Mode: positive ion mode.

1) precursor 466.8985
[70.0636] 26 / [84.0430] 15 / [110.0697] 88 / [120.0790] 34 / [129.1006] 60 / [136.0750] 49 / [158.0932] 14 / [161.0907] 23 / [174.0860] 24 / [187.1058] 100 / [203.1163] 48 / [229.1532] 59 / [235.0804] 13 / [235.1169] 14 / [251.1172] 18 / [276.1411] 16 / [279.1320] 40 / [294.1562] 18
Fragments with one fitting formula: 136.0750 C8H10NO+, 110.0697 C5H8N3+, 70.0636 C4H8N+. Commonly read as 136.0750 (tyrosine immonium), 110.0697 (histidine immonium), 70.0636 (proline immonium), though other structures fit. No confident formula. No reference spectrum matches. Retention 2.7 min.

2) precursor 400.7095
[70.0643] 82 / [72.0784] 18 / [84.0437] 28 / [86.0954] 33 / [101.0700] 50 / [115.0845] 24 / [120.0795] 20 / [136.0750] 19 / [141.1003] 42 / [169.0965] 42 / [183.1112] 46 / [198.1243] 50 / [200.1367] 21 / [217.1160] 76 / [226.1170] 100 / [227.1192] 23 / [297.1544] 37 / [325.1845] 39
Fragments with one fitting formula: 101.0700 C4H9N2O+, 86.0954 C5H12N+, 70.0643 C4H8N+. Commonly read as 86.0954 (leucine or isoleucine immonium), 70.0643 (proline immonium), though other structures fit. No confident formula. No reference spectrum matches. Retention 2.5 min.

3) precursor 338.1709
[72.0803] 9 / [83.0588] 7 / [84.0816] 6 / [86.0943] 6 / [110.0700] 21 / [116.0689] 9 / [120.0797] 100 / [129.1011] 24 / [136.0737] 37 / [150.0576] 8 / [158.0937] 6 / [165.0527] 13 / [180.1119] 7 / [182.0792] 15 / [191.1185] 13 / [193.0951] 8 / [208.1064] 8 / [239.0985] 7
C16H24N3O5+; most likely C16H23N3O5 as [M+H]+. No structure assigned. A better scan would help confirm this. (p = 0.92). Retention 1.0 min.
Chance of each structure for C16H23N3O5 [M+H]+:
- Gly-Val-Tyr, CC(C)C(NC(=O)CN)C(=O)NC(Cc1ccc(O)cc1)C(=O)O: 0.07
- Val-Gly-Tyr, CC(C)C(N)C(=O)NCC(=O)NC(Cc1ccc(O)cc1)C(=O)O: 0.06
- none of these: 0.87

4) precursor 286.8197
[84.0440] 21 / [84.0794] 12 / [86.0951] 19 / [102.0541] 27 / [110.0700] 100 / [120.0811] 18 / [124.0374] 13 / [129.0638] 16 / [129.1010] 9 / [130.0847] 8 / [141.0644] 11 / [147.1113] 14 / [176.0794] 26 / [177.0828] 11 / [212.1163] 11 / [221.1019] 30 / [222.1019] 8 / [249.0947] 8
Fragments with one fitting formula: 86.0951 C5H12N+, 84.0794 C5H10N+, 84.0440 C4H6NO+. Commonly read as 86.0951 (leucine or isoleucine immonium), 84.0440 (glutamate or glutamine fragment), though other structures fit. No confident formula. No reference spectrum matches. Retention 1.4 min.

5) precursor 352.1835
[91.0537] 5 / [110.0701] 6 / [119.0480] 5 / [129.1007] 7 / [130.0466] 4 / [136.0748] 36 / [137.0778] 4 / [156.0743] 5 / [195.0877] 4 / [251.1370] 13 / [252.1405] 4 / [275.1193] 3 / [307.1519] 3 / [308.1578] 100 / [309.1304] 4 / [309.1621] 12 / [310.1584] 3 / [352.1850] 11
The ion is C15H27N3NaO5+. Another ion of the same compound would help confirm this. Retention 2.1 min.

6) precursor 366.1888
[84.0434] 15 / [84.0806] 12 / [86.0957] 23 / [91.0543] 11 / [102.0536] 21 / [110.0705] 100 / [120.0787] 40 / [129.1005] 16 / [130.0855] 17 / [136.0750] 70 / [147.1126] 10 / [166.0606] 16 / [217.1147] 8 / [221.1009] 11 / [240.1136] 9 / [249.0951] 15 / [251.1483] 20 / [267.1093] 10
Fragments with one fitting formula: 136.0750 C8H10NO+, 102.0536 C4H8NO2+, 86.0957 C5H12N+. Commonly read as 136.0750 (tyrosine immonium), 86.0957 (leucine or isoleucine immonium), though other structures fit. No confident formula. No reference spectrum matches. Retention 2.5 min.

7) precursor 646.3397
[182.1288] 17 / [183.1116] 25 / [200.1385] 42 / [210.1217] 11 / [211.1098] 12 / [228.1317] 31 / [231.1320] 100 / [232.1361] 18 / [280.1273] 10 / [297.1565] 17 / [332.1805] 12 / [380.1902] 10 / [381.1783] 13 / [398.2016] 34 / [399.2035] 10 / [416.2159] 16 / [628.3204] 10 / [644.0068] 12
No confident formula. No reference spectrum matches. Retention 2.4 min.

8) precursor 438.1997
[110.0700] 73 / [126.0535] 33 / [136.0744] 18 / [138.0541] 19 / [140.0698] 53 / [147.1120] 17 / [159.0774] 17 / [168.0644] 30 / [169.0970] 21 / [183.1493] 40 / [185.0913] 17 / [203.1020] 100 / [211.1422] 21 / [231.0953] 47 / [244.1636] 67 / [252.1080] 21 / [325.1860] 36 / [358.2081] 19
Fragments with one fitting formula: 168.0644 C8H10NO3+, 140.0698 C7H10NO2+, 138.0541 C7H8NO2+. No confident formula. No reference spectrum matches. Retention 2.2 min.

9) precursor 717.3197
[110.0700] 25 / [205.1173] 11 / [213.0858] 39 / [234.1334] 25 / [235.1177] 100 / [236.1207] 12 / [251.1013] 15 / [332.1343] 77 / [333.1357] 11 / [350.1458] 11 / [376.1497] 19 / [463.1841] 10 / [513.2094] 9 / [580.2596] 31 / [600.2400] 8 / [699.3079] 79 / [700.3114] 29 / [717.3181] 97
Mass differences fit H2O to 699.3079. No confident formula. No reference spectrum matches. Retention 2.4 min.

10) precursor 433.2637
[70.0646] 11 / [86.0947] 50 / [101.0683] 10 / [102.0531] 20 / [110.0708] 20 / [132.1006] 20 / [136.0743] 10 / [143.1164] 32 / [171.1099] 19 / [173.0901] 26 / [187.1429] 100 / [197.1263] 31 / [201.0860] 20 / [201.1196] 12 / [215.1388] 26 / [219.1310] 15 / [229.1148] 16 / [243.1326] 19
Peaks explained: 197.1263 C10H17N2O2+, 187.1429 C9H19N2O2+, 143.1164 C7H15N2O+, 86.0947 C5H12N+. Ion formula probably C19H37N4O7+. (p = 0.54). Retention 2.5 min.

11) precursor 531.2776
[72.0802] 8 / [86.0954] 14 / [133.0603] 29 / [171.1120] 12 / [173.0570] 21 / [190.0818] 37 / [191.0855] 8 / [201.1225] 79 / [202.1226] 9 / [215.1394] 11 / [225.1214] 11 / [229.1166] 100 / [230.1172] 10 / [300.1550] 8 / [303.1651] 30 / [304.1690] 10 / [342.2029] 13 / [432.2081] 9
Fragments with one fitting formula: 86.0954 C5H12N+, 72.0802 C4H10N+. No confident formula. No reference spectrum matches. Retention 1.5 min.

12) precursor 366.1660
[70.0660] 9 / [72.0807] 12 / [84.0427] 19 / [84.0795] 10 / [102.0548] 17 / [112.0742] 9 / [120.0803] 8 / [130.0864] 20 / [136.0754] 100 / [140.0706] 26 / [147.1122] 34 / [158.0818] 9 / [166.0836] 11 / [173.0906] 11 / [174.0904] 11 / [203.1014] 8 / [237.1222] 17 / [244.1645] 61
Mass differences fit C5H7NO3 to 237.1222. Ion formula probably C17H24N3O6+. A better scan would help confirm this. (p = 0.73). Retention 1.7 min.
Chance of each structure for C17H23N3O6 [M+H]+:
- Glu-Ala-Phe, CC(NC(=O)C(N)CCC(=O)O)C(=O)NC(Cc1ccccc1)C(=O)O: 0.12
- Ala-Glu-Phe, CC(N)C(=O)NC(CCC(=O)O)C(=O)NC(Cc1ccccc1)C(=O)O: 0.05
- none of these: 0.83

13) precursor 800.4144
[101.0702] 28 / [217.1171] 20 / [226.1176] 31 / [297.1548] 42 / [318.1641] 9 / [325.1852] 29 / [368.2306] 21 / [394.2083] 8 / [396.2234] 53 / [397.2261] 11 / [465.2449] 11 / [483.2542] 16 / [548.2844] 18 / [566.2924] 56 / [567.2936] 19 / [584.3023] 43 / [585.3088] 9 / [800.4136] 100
Ion formula probably C34H58N9O13+. (p = 0.69). Retention 2.5 min.

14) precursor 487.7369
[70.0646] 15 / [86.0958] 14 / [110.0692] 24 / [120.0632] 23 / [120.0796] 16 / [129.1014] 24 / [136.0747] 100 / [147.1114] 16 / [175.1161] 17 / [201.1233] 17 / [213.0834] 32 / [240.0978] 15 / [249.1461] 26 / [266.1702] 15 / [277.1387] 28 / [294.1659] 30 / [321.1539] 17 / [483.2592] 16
Fragments with one fitting formula: 129.1014 C6H13N2O+, 86.0958 C5H12N+, 70.0646 C4H8N+. No confident formula. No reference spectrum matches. Retention 2.6 min.

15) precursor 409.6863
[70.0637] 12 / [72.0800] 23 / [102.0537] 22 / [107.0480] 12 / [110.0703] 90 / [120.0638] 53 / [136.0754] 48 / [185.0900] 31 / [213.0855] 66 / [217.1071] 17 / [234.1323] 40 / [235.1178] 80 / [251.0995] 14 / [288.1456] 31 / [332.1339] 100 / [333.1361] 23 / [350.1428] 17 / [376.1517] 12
Fragments with one fitting formula: 136.0754 C8H10NO+, 120.0638 C4H10NO3+, 72.0800 C4H10N+. Commonly read as 136.0754 (tyrosine immonium), though other structures fit. No confident formula. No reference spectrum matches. Retention 2.6 min.

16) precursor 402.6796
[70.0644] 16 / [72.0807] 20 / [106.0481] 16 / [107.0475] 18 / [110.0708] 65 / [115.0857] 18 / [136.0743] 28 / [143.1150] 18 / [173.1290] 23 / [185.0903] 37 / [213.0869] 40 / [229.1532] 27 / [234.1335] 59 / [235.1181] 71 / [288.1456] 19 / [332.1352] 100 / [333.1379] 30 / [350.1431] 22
Fragments with one fitting formula: 115.0857 C5H11N2O+, 72.0807 C4H10N+, 70.0644 C4H8N+. Commonly read as 70.0644 (proline immonium), though other structures fit. No confident formula. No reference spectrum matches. Retention 1.6 min.

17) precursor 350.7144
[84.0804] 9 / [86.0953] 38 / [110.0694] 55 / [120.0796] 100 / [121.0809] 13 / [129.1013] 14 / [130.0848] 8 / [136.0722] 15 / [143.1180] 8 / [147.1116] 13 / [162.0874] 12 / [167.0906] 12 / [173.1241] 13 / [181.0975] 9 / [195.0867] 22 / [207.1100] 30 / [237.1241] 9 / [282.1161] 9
Fragments with one fitting formula: 86.0953 C5H12N+, 84.0804 C5H10N+. Commonly read as 86.0953 (leucine or isoleucine immonium), though other structures fit. No confident formula. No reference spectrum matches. Retention 2.6 min.

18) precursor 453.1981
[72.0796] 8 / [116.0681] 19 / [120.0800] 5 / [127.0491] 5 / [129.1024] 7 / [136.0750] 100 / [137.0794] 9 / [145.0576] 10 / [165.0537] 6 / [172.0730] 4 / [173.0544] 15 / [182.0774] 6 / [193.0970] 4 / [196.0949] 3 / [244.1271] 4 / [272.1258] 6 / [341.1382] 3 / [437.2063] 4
Fragments with one fitting formula: 136.0750 C8H10NO+, 72.0796 C4H10N+. Commonly read as 136.0750 (tyrosine immonium), though other structures fit. No confident formula. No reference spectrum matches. Retention 1.3 min.

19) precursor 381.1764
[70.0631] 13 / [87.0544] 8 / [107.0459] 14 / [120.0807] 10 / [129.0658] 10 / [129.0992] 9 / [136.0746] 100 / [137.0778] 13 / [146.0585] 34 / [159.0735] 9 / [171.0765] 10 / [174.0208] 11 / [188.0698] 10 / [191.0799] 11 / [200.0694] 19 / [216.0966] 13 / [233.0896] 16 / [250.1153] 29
Fragments with one fitting formula: 87.0544 C3H7N2O+. No confident formula. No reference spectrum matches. Retention 1.2 min.

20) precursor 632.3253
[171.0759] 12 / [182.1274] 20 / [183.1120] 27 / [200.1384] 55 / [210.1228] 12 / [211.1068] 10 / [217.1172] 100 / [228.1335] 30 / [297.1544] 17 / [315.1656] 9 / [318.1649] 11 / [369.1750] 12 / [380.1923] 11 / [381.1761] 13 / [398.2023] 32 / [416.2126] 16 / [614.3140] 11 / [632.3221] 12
Mass differences fit H2O to 614.3140. Peaks explained: 398.2023 C17H28N5O6+, 200.1384 C9H18N3O2+, 183.1120 C9H15N2O2+. C26H46N7O11+; most likely C26H45N7O11 as [M+H]+. No structure assigned. (p = 0.77). Retention 0.9 min.
Chance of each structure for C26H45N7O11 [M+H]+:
- CC(C)C(NC(=O)C(N)CCC(N)=O)C(=O)NC(CO)C(=O)NC(C(=O)N1CCCC1C(=O)NC(C(=O)O)C(C)O)C(C)O (in silico): 0.15
- none of these: 0.85

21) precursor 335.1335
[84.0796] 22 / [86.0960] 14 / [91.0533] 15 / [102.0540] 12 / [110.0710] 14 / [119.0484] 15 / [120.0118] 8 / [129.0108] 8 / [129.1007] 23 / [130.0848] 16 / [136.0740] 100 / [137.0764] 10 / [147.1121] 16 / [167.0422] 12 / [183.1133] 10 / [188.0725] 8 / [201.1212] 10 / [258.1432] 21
Fragments with one fitting formula: 91.0533 C7H7+, 86.0960 C5H12N+, 84.0796 C5H10N+. Commonly read as 91.0533 (benzyl or tropylium), 84.0796 (lysine or pipecolate immonium), though other structures fit. No confident formula. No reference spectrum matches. Retention 1.1 min.

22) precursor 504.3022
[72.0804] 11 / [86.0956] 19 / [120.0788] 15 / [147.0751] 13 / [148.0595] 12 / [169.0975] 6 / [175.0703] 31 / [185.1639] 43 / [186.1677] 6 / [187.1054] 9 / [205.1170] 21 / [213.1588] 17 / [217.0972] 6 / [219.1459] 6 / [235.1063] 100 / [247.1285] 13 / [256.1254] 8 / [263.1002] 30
Fragments with one fitting formula: 86.0956 C5H12N+, 72.0804 C4H10N+. Commonly read as 86.0956 (leucine or isoleucine immonium), though other structures fit. No confident formula. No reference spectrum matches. Retention 2.6 min.

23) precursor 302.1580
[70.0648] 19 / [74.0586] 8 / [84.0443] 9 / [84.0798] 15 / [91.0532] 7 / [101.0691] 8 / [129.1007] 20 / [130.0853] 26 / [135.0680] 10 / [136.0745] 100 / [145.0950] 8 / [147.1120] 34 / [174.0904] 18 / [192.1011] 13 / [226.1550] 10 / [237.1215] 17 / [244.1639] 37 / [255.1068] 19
Fragments with one fitting formula: 84.0798 C5H10N+, 84.0443 C4H6NO+, 70.0648 C4H8N+. Commonly read as 70.0648 (proline immonium), though other structures fit. No confident formula. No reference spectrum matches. Retention 1.1 min.

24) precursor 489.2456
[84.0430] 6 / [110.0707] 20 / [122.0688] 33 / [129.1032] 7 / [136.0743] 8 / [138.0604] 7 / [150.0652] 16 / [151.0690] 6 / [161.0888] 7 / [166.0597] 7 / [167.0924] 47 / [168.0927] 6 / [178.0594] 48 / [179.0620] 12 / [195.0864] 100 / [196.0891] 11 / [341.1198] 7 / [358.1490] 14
Fragments with one fitting formula: 84.0430 C4H6NO+. No confident formula. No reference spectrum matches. Retention 1.8 min.

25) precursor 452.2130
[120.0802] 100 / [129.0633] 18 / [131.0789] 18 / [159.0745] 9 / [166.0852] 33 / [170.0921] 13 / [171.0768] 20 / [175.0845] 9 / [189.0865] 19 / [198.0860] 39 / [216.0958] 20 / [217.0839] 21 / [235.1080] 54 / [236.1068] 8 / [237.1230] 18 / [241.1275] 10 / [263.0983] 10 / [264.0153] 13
Fragments with one fitting formula: 159.0745 C6H11N2O3+. No confident formula. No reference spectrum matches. Retention 1.6 min.

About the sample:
Organism: Mus musculus
Instrument: maXis
Study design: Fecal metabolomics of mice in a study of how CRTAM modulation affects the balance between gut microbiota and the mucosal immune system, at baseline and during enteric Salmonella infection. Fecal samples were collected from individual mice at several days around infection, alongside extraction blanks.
Sample metadata: time: day 15; treatment: Salmonella infection; method: C18 reverse phase, positive ESI, Bruker maXis Impact; health: unhealthy (Salmonella infected); sex: female; material: feces; extract: 50% methanol
Title: SEED - Mouse Fecal Samples
